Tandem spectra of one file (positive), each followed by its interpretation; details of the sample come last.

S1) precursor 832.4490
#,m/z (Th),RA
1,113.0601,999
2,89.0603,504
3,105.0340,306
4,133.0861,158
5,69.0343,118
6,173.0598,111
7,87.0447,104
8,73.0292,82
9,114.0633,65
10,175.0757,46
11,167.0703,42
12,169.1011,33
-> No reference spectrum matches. No formula scored well. Small ions: 89.0603 C4H9O2+, 87.0447 C4H7O2+, 73.0292 C3H5O2+. Often a marker: 89.0603 (polyethylene glycol unit); isomers are possible. RT = 19.8 min

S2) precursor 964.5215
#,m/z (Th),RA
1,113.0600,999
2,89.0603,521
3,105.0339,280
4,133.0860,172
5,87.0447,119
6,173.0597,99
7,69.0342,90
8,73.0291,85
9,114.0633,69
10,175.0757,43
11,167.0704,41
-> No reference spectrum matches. No formula scored well. Small ions: 89.0603 C4H9O2+, 87.0447 C4H7O2+, 73.0291 C3H5O2+. Often a marker: 89.0603 (polyethylene glycol unit); isomers are possible. RT = 19.9 min

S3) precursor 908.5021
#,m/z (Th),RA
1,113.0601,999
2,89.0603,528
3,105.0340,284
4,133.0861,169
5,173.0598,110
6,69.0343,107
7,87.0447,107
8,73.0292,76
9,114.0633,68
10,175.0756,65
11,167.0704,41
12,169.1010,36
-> Tentative composition C47H74NO16+. RT = 19.9 min.
Assigned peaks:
69.0343 C4H5O+
73.0292 C3H5O2+
87.0447 C4H7O2+
89.0603 C4H9O2+
105.0340 C7H5O+
113.0601 C6H9O2+
167.0704 C9H11O3+
175.0756 C11H11O2+

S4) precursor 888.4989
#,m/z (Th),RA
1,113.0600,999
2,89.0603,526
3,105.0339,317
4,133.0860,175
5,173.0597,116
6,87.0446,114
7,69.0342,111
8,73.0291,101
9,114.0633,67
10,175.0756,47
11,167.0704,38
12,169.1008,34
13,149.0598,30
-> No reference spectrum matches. No formula scored well. Small ions: 89.0603 C4H9O2+, 87.0446 C4H7O2+, 73.0291 C3H5O2+. Often a marker: 89.0603 (polyethylene glycol unit); isomers are possible. RT = 20.0 min

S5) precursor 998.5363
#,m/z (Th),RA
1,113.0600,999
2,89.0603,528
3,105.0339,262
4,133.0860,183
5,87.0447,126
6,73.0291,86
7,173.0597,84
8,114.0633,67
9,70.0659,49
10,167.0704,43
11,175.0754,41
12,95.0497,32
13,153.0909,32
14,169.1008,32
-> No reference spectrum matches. No formula scored well. Small ions: 89.0603 C4H9O2+, 87.0447 C4H7O2+, 73.0291 C3H5O2+. Often a marker: 89.0603 (polyethylene glycol unit); isomers are possible. RT = 19.8 min

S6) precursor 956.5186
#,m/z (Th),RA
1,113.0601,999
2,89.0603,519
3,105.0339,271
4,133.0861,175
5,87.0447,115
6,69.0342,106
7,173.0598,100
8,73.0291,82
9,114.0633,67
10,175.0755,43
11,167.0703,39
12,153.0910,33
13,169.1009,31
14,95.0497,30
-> Tentative composition C48H78NO18+. RT = 19.8 min.
Assigned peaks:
69.0342 C4H5O+
73.0291 C3H5O2+
87.0447 C4H7O2+
89.0603 C4H9O2+
105.0339 C7H5O+
113.0601 C6H9O2+
175.0755 C11H11O2+

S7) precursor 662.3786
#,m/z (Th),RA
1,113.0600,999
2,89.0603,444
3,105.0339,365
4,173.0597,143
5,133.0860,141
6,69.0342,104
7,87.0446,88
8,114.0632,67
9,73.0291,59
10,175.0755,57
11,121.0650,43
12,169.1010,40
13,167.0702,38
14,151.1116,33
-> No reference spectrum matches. Formula candidates: C32H56NO13+ 0.10. Small ions: 89.0603 C4H9O2+, 87.0446 C4H7O2+, 73.0291 C3H5O2+. Often a marker: 89.0603 (polyethylene glycol unit); isomers are possible. RT = 19.9 min

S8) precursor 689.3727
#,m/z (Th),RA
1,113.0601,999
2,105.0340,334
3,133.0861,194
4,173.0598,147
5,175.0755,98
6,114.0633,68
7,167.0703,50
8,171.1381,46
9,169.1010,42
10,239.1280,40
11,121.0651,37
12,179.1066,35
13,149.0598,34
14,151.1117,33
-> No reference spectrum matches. Formula candidates: C34H57O14+ 0.16. RT = 19.8 min

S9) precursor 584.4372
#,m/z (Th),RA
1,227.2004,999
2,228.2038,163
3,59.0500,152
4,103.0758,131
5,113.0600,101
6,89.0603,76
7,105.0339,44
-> Likely CCCCCCCCCCCC(=O)OCCOCCOCCOCCOCCOCCOCCOCCOC or a close isomer (C29H58O10, [M+NH4]+). Class: Fatty Acyls. RT = 19.9 min.
Chance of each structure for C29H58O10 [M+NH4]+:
CCCCCCCCCCCC(=O)OCCOCCOCCOCCOCCOCCOCCOCCOC (72%)
none of these (28%)
Assigned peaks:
59.0500 C3H7O+
89.0603 C4H9O2+
103.0758 C5H11O2+
105.0339 C7H5O+
113.0600 C6H9O2+
227.2004 C14H27O2+

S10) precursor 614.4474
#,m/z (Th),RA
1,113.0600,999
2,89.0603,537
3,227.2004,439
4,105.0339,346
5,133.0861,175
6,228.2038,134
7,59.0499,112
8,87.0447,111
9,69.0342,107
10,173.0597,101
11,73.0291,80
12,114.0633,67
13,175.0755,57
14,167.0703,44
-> Tentatively CCCCCCCCCCCC(=O)OCCOCCOCCOCCOCCOCCOCCOCCOCCO or a related isomer (C30H60O11, [M+NH4]+). RT = 19.8 min.
Chance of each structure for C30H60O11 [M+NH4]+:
CCCCCCCCCCCC(=O)OCCOCCOCCOCCOCCOCCOCCOCCOCCO (24%)
none of these (76%)
Assigned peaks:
59.0499 C3H7O+
69.0342 C4H5O+
73.0291 C3H5O2+
87.0447 C4H7O2+
89.0603 C4H9O2+
105.0339 C7H5O+
113.0600 C6H9O2+
167.0703 C9H11O3+
175.0755 C11H11O2+
227.2004 C14H27O2+

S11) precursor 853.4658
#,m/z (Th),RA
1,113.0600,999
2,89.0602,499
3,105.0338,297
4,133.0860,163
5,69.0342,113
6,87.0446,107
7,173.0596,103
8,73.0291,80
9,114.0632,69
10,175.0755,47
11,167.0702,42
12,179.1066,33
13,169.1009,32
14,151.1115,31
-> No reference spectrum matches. No formula scored well. Small ions: 89.0602 C4H9O2+, 87.0446 C4H7O2+, 73.0291 C3H5O2+. Often a marker: 89.0602 (polyethylene glycol unit); isomers are possible. RT = 19.8 min

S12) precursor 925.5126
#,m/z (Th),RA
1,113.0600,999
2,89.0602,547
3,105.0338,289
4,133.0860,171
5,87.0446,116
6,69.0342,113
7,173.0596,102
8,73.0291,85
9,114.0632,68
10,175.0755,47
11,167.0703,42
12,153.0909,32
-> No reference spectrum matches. No formula scored well. Small ions: 89.0602 C4H9O2+, 87.0446 C4H7O2+, 73.0291 C3H5O2+. Often a marker: 89.0602 (polyethylene glycol unit); isomers are possible. RT = 19.8 min

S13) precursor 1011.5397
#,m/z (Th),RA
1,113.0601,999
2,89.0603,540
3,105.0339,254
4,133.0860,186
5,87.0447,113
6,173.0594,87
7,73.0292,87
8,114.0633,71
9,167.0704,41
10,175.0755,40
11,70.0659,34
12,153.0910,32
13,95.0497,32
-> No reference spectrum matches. No formula scored well. Small ions: 89.0603 C4H9O2+, 87.0447 C4H7O2+, 73.0292 C3H5O2+. Often a marker: 89.0603 (polyethylene glycol unit); isomers are possible. RT = 19.8 min

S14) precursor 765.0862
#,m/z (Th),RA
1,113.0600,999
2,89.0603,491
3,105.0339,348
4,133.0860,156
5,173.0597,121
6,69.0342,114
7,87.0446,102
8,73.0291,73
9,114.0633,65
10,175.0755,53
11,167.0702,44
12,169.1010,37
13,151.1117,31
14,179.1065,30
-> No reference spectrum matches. No formula scored well. Small ions: 89.0603 C4H9O2+, 87.0446 C4H7O2+, 73.0291 C3H5O2+. Often a marker: 89.0603 (polyethylene glycol unit); isomers are possible. RT = 19.9 min

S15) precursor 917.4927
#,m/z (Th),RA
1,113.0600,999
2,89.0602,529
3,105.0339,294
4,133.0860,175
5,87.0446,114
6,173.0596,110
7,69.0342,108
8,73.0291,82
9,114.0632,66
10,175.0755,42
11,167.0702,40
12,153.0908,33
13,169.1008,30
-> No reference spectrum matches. No formula scored well. Small ions: 89.0602 C4H9O2+, 87.0446 C4H7O2+, 73.0291 C3H5O2+. Often a marker: 89.0602 (polyethylene glycol unit); isomers are possible. RT = 20.0 min

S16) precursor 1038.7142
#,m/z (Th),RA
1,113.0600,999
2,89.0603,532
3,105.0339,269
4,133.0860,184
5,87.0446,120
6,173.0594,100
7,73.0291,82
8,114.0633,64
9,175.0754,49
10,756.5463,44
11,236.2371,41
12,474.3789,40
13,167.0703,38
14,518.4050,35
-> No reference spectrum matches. No formula scored well. Small ions: 89.0603 C4H9O2+, 87.0446 C4H7O2+, 73.0291 C3H5O2+. Often a marker: 89.0603 (polyethylene glycol unit); isomers are possible. RT = 20.0 min

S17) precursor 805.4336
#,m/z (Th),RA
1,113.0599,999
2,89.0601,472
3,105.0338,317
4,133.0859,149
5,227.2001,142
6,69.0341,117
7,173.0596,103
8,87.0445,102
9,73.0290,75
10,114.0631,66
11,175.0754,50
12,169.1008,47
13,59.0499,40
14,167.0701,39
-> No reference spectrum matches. No formula scored well. Small ions: 89.0601 C4H9O2+, 87.0445 C4H7O2+, 73.0290 C3H5O2+. Often a marker: 89.0601 (polyethylene glycol unit); isomers are possible. RT = 19.9 min

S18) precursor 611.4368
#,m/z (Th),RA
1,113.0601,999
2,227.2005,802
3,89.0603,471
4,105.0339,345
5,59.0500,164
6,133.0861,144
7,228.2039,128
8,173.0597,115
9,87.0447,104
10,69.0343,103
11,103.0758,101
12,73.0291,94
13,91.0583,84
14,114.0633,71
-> Tentative composition C31H63O11+. RT = 19.8 min.
Assigned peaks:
59.0500 C3H7O+
69.0343 C4H5O+
73.0291 C3H5O2+
87.0447 C4H7O2+
89.0603 C4H9O2+
103.0758 C5H11O2+
105.0339 C7H5O+
113.0601 C6H9O2+
227.2005 C14H27O2+

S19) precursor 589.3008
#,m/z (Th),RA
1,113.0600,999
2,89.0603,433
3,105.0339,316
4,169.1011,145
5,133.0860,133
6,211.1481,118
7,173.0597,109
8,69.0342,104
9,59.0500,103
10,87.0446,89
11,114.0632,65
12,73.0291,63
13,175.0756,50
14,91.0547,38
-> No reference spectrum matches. Formula candidates: C32H45O10+ 0.30. Small ions: 89.0603 C4H9O2+, 87.0446 C4H7O2+, 73.0291 C3H5O2+, 59.0500 C3H7O+. Often a marker: 89.0603 (polyethylene glycol unit); isomers are possible. RT = 19.9 min

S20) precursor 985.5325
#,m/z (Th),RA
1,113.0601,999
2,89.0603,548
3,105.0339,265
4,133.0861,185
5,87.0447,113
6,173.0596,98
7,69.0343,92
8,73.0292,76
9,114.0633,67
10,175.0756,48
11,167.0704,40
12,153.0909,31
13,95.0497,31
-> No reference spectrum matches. No formula scored well. Small ions: 89.0603 C4H9O2+, 87.0447 C4H7O2+, 73.0292 C3H5O2+. Often a marker: 89.0603 (polyethylene glycol unit); isomers are possible. RT = 19.8 min

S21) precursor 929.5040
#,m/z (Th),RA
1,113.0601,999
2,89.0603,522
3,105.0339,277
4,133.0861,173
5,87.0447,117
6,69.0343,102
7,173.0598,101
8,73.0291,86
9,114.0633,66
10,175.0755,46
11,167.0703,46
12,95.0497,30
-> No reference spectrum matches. No formula scored well. Small ions: 89.0603 C4H9O2+, 87.0447 C4H7O2+, 73.0291 C3H5O2+. Often a marker: 89.0603 (polyethylene glycol unit); isomers are possible. RT = 19.9 min

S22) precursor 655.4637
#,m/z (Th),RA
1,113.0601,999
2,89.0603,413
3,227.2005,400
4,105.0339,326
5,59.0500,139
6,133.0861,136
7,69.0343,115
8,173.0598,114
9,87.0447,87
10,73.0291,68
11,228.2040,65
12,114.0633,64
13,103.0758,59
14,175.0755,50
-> Tentative composition C33H67O12+. This ion alone may not settle the call. RT = 19.9 min.
Assigned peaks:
59.0500 C3H7O+
69.0343 C4H5O+
73.0291 C3H5O2+
87.0447 C4H7O2+
89.0603 C4H9O2+
103.0758 C5H11O2+
105.0339 C7H5O+
113.0601 C6H9O2+
175.0755 C11H11O2+
227.2005 C14H27O2+

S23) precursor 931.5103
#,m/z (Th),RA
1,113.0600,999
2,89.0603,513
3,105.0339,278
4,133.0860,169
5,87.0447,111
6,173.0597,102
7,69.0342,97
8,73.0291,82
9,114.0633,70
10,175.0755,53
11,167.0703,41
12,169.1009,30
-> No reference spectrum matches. No formula scored well. Small ions: 89.0603 C4H9O2+, 87.0447 C4H7O2+, 73.0291 C3H5O2+. Often a marker: 89.0603 (polyethylene glycol unit); isomers are possible. RT = 19.9 min

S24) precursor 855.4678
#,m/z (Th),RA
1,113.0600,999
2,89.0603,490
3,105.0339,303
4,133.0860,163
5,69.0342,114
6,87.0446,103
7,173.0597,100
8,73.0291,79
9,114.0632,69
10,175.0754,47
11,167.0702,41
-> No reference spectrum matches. No formula scored well. Small ions: 89.0603 C4H9O2+, 87.0446 C4H7O2+, 73.0291 C3H5O2+. Often a marker: 89.0603 (polyethylene glycol unit); isomers are possible. RT = 19.9 min

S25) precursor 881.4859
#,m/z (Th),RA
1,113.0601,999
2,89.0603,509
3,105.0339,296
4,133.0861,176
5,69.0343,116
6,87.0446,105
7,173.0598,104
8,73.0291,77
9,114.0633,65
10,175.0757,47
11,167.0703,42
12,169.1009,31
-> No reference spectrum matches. No formula scored well. Small ions: 89.0603 C4H9O2+, 87.0446 C4H7O2+, 73.0291 C3H5O2+. Often a marker: 89.0603 (polyethylene glycol unit); isomers are possible. RT = 19.9 min

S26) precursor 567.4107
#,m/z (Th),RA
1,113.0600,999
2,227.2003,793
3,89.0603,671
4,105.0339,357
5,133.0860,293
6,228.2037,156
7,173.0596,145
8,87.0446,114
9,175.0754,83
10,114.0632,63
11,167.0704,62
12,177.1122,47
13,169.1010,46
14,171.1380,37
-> Tentatively CCCCCCCCCCCC(=O)OCCOCCOCCOCCOCCOCCOCCOCCOC or a related isomer (C29H58O10, [M+H]+). RT = 20.0 min.
Chance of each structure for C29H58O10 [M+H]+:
CCCCCCCCCCCC(=O)OCCOCCOCCOCCOCCOCCOCCOCCOC (37%)
none of these (63%)
Assigned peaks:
87.0446 C4H7O2+
89.0603 C4H9O2+
105.0339 C7H5O+
113.0600 C6H9O2+
167.0704 C9H11O3+
169.1010 C13H13+
175.0754 C11H11O2+
177.1122 C8H17O4+
227.2003 C14H27O2+

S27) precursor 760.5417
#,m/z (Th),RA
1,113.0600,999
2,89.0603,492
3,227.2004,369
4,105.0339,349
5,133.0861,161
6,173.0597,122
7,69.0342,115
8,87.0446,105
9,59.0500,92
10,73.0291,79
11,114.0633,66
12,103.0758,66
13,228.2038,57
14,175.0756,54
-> Likely formula C37H74O14 ([M+NH4]+, ion C37H78NO14+). RT = 19.9 min.
Chance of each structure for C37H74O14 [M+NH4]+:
CCCCCCCCCCCC(=O)OCCOCCOCCOCCOCCOCCOCCOCCOCCOCCOCCOCCOC (47%)
none of these (53%)
Assigned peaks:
59.0500 C3H7O+
69.0342 C4H5O+
73.0291 C3H5O2+
87.0446 C4H7O2+
89.0603 C4H9O2+
103.0758 C5H11O2+
105.0339 C7H5O+
113.0600 C6H9O2+
175.0756 C11H11O2+
227.2004 C14H27O2+

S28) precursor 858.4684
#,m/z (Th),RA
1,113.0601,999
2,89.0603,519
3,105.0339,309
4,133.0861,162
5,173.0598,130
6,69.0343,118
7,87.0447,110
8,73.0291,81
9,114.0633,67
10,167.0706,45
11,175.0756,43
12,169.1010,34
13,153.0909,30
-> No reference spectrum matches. No formula scored well. Small ions: 89.0603 C4H9O2+, 87.0447 C4H7O2+, 73.0291 C3H5O2+. Often a marker: 89.0603 (polyethylene glycol unit); isomers are possible. RT = 19.9 min

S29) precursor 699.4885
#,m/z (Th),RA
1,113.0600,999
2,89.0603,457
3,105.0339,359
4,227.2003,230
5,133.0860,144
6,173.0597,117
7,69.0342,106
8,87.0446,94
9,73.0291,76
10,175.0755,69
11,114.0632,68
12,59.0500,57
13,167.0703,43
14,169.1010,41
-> Likely CCCCCCCCCCCC(=O)OCCOCCOCCOCCOCCOCCOCCOCCOCCOCCOCCOC or a close isomer (C35H70O13, [M+H]+). RT = 19.9 min.
Chance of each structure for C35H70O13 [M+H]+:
CCCCCCCCCCCC(=O)OCCOCCOCCOCCOCCOCCOCCOCCOCCOCCOCCOC (71%)
none of these (29%)
Assigned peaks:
59.0500 C3H7O+
69.0342 C4H5O+
73.0291 C3H5O2+
87.0446 C4H7O2+
89.0603 C4H9O2+
105.0339 C7H5O+
113.0600 C6H9O2+
167.0703 C9H11O3+
169.1010 C13H13+
175.0755 C11H11O2+
227.2003 C14H27O2+

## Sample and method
Source: Theonella swinhoei
MS platform: Q Exactive
Run details: strain: yellow chemotype
Study: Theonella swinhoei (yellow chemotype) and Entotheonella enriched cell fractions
